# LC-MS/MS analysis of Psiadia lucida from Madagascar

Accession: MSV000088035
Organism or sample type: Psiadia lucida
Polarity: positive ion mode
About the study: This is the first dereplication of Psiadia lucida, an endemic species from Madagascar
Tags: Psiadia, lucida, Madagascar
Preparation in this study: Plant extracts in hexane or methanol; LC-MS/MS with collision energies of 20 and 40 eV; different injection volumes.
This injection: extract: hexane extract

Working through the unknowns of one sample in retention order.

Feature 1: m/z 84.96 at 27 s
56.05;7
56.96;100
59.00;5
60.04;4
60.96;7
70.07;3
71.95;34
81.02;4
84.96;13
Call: Likely inorganic or metal-containing ion.

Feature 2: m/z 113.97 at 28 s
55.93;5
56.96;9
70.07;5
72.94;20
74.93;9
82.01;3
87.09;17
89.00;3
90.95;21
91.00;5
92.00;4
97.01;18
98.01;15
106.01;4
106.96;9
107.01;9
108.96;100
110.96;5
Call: Likely inorganic or metal-containing ion. A better scan would help confirm this.

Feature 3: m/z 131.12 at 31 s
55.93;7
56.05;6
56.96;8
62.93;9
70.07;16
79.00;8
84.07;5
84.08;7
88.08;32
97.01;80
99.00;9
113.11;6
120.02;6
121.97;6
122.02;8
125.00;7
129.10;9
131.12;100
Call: Tentative composition C6H15N2O+.

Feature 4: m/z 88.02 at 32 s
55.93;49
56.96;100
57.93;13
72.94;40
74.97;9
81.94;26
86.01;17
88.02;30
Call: Likely inorganic or metal-containing ion.

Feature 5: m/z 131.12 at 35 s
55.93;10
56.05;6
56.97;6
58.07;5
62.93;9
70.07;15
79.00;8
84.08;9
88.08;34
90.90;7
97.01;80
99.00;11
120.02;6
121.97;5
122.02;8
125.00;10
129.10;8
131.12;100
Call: Tentative composition C6H15N2O+.

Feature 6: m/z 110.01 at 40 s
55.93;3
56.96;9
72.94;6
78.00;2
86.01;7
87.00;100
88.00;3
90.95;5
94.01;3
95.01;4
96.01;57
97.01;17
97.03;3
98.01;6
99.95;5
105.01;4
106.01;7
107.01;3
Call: Likely inorganic or metal-containing ion. A better scan would help confirm this.

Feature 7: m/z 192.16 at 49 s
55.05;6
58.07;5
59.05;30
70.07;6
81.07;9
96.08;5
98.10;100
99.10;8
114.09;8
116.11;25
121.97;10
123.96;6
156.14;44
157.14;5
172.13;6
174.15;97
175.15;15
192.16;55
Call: Likely formula C9H21NO3 ([M+H]+, ion C9H22NO3+).
Structure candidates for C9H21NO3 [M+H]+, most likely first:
- Triisopropanolamine, CC(O)CN(CC(C)O)CC(C)O, p=0.35
- none of these, p=0.65

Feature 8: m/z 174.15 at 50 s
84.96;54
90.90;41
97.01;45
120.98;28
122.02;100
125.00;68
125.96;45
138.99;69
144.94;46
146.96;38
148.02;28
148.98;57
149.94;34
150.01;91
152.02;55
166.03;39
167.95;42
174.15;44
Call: Tentative composition C9H20NO2+.

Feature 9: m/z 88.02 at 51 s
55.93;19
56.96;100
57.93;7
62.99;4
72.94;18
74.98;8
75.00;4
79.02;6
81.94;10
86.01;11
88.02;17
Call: Likely inorganic or metal-containing ion.

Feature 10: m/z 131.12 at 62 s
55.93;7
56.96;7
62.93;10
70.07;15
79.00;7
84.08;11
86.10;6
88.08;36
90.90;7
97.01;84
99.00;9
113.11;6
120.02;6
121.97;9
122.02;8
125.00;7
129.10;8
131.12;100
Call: Tentative composition C6H15N2O+.

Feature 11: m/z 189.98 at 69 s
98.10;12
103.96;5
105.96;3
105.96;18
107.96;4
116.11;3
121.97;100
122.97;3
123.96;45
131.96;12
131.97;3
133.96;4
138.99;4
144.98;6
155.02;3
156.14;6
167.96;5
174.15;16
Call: Likely inorganic or metal-containing ion.

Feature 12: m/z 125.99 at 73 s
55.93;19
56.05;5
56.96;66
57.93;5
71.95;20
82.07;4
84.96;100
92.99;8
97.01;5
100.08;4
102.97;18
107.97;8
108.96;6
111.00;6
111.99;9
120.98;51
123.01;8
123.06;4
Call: Likely inorganic or metal-containing ion.

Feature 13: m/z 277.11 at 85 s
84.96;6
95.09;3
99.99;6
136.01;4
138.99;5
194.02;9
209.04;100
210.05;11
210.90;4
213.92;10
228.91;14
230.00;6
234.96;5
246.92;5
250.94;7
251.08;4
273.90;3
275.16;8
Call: Likely formula C15H16O5 ([M+H]+, ion C15H17O5+).

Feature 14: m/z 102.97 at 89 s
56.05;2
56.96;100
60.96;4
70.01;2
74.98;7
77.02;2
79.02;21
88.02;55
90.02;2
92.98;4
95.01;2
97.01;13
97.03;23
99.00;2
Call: Reads as calcium adduct ion (CaC2H2NNa+).

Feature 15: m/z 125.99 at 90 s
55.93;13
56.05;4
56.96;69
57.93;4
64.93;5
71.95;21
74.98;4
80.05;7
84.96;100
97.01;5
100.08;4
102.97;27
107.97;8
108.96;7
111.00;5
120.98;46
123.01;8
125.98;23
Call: Likely inorganic or metal-containing ion.

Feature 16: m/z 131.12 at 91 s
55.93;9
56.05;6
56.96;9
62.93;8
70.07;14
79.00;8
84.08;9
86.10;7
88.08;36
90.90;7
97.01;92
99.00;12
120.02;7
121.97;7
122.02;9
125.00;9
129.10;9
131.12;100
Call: Tentative composition C6H15N2O+.

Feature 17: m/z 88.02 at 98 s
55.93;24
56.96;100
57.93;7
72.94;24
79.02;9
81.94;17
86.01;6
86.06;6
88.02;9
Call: Likely inorganic or metal-containing ion.

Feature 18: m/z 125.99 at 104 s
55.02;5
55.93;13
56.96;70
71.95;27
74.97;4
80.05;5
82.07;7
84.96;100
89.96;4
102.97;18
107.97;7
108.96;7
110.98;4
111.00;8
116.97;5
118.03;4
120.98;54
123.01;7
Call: Likely inorganic or metal-containing ion.

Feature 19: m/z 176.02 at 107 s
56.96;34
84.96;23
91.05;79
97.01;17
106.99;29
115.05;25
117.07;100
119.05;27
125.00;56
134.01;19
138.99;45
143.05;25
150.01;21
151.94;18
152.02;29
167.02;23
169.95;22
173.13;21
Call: Reads as calcium adduct ion (CaC5H9N2ONa+).

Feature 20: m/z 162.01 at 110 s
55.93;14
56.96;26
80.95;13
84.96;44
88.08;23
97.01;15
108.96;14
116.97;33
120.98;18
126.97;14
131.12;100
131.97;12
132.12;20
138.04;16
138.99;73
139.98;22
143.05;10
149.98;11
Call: Likely inorganic or metal-containing ion. A better scan would help confirm this.

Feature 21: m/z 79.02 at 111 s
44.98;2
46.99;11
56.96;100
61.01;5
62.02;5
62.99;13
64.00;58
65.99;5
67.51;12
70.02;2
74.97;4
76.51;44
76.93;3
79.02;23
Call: Tentative composition C2H7OS+. A better scan would help confirm this.

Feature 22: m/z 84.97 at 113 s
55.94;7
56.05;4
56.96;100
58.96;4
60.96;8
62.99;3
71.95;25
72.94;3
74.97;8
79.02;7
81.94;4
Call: Likely inorganic or metal-containing ion.

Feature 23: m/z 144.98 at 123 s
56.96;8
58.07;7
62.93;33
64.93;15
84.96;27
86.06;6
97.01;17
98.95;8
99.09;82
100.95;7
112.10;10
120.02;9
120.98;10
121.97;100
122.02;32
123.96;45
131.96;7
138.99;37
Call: Tentative composition C5H2N2NaS+. This spectrum alone may not be enough to confirm it.

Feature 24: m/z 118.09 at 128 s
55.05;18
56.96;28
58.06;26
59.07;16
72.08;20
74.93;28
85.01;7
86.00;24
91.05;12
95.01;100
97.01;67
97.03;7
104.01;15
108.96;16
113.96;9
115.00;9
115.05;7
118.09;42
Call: Tentative composition C5H12NO2+.

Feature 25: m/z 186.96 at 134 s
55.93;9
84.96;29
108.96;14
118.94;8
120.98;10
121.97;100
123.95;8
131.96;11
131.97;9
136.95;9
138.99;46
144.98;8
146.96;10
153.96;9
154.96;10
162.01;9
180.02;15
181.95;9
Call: Likely inorganic or metal-containing ion.
